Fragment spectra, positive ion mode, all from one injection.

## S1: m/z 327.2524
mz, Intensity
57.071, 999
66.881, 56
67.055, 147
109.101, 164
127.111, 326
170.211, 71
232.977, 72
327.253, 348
Best ion formula, uncertain: C19H35O4+. tR 21.7 min.
Fragment ions: 57.071 = C4H9+; 67.055 = C5H7+; 109.101 = C8H13+; 127.111 = C8H15O+; 327.253 = C19H35O4+ (precursor)

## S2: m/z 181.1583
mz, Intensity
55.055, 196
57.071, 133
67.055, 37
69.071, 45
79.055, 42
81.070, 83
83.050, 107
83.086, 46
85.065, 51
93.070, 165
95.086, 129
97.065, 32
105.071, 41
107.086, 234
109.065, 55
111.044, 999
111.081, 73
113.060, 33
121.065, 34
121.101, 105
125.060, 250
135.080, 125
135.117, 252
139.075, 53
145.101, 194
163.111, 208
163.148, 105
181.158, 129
Composition C12H21O+; not identified further. tR 21.8 min.

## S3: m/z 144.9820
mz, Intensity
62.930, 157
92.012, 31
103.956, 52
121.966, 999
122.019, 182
Likely inorganic or metal-containing ion. tR 22.0 min.

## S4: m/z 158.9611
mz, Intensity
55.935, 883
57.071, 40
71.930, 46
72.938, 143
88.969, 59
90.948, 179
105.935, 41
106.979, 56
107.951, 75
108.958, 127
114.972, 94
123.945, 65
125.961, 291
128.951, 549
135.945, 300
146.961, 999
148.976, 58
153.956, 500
Likely inorganic or metal-containing ion. tR 21.8 min.

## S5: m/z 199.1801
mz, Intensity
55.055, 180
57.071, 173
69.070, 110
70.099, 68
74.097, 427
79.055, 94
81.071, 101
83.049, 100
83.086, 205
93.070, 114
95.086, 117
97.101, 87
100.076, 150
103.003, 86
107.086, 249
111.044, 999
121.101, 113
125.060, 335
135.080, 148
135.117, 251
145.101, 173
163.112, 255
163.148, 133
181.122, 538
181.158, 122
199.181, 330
Best ion formula, uncertain: C11H23N2O+. Another ion of the same compound would help confirm this. Much of the strong signal is not assigned to this ion. tR 21.8 min.

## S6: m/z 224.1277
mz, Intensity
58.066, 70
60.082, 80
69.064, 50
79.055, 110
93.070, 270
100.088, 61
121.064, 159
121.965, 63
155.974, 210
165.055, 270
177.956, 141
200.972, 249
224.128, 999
Best ion formula, uncertain: C12H18NO3+. tR 21.5 min.
Fragment ions: 58.066 = C3H8N+; 60.082 = C3H10N+; 79.055 = C6H7+; 93.070 = C7H9+; 121.064 = C8H9O+; 165.055 = C9H9O3+; 224.128 = C12H18NO3+ (precursor)

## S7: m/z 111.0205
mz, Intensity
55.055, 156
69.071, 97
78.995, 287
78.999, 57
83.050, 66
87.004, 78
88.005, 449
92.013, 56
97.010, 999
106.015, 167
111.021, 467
Mass differences fit CH4O to 78.995. tR 21.9 min.

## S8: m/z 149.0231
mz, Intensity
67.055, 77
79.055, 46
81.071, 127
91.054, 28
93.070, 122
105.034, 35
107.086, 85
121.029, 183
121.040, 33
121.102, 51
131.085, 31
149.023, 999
Composition C8H5O3+; not identified further. tR 21.5 min.

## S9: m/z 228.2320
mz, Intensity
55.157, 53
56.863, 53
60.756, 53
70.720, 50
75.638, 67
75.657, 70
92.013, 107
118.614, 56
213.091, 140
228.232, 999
Best ion formula, uncertain: C14H30NO+. A better scan would help confirm this. tR 21.4 min.

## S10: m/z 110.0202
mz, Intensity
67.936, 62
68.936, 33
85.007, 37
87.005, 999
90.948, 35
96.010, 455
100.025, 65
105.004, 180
Reads as magnesium adduct ion (MgC2H4N3O+). tR 22.0 min.

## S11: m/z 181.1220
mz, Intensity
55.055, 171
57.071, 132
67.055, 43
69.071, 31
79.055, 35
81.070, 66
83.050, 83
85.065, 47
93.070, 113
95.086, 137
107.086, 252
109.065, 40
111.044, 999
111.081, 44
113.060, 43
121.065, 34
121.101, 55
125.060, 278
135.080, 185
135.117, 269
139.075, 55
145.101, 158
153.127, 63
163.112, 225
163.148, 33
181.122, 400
Likely formula C11H16O2 ([M+H]+, ion C11H17O2+). tR 21.7 min.
Fragment ions: 55.055 = C4H7+; 57.071 = C4H9+; 67.055 = C5H7+; 81.070 = C6H9+; 83.050 = C5H7O+; 85.065 = C5H9O+; 93.070 = C7H9+; 95.086 = C7H11+; 107.086 = C8H11+; 109.065 = C7H9O+; 111.044 = C6H7O2+; 111.081 = C7H11O+; 113.060 = C6H9O2+; 121.101 = C9H13+; 125.060 = C7H9O2+; 135.080 = C9H11O+; 135.117 = C10H15+; 139.075 = C8H11O2+; 145.101 = C11H13+; 153.127 = C10H17O+; 163.112 = C11H15O+; 181.122 = C11H17O2+ (precursor)

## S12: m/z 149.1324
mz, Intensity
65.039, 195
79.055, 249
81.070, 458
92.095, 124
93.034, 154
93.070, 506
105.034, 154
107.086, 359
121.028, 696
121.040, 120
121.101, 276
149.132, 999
Composition C11H17+; not identified further. tR 21.5 min.
Fragment ions: 65.039 = C5H5+; 79.055 = C6H7+; 81.070 = C6H9+; 93.070 = C7H9+; 107.086 = C8H11+; 121.101 = C9H13+; 149.132 = C11H17+ (precursor)

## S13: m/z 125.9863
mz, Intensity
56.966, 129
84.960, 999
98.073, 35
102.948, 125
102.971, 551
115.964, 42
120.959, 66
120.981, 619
Likely inorganic or metal-containing ion. tR 21.7 min.

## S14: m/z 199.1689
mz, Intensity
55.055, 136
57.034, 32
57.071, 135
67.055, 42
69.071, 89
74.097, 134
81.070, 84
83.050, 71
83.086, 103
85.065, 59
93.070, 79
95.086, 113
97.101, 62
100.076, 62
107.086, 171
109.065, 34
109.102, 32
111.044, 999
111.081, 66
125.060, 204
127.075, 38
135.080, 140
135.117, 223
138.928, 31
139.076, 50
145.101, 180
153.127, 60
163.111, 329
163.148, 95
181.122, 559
Likely formula C12H22O2 ([M+H]+, ion C12H23O2+). Much of the strong signal is not assigned to this ion. tR 21.8 min.

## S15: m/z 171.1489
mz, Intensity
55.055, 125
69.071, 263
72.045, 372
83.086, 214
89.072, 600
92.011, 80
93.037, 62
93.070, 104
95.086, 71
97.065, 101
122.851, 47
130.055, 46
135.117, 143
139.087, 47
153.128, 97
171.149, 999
Tentatively 3-Cyclohexyl-1,1-dimethylurea, CN(C)C(=O)NC1CCCCC1 (C9H18N2O, [M+H]+). tR 22.0 min.
Ranked candidates for C9H18N2O [M+H]+: 3-Cyclohexyl-1,1-dimethylurea, CN(C)C(=O)NC1CCCCC1, p=0.59; not listed, p=0.41
Fragment ions: 55.055 = C4H7+; 69.071 = C5H9+; 72.045 = C3H6NO+; 83.086 = C6H11+; 89.072 = C3H9N2O+; 93.070 = C7H9+; 95.086 = C7H11+; 97.065 = C6H9O+; 171.149 = C9H19N2O+ (precursor)

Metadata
MS platform: Q Exactive
Method: iterative inclusion list acquisition
Material: sewage sludge
Data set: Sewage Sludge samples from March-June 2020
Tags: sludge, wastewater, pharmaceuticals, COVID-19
